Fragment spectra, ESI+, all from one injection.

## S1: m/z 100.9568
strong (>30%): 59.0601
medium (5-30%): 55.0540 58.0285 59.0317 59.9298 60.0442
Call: No annotation. Retention time: 6.5 min.

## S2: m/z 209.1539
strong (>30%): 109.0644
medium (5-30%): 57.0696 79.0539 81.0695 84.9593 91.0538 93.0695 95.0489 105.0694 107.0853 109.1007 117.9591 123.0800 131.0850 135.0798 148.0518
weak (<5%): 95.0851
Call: Likely formula C13H20O2 ([M+H]+, ion C13H21O2+). Estimated probability 0.80. Retention time: 6.7 min.
Peaks: 135.0798 C9H11O+ | 131.0850 C10H11+ | 123.0800 C8H11O+ | 109.1007 C8H13+ | 109.0644 C7H9O+ | 107.0853 C8H11+ | 105.0694 C8H9+ | 95.0851 C7H11+ | 95.0489 C6H7O+ | 93.0695 C7H9+ | 91.0538 C7H7+ | 81.0695 C6H9+ | 79.0539 C6H7+ | 57.0696 C4H9+

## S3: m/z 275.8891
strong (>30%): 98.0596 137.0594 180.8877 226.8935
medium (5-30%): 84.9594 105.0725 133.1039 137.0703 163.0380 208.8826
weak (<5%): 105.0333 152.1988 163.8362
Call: Unknown. Retention time: 6.9 min.

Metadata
Source: Piper arboreum
Preparation in this study: Plant extracts analysed by untargeted LC-MS/MS on an Orbitrap ID-X; injection volume 1 uL for samples, 10 uL for blanks.
Sample: method: Orbitrap ID-X, LC-MS/MS
Title: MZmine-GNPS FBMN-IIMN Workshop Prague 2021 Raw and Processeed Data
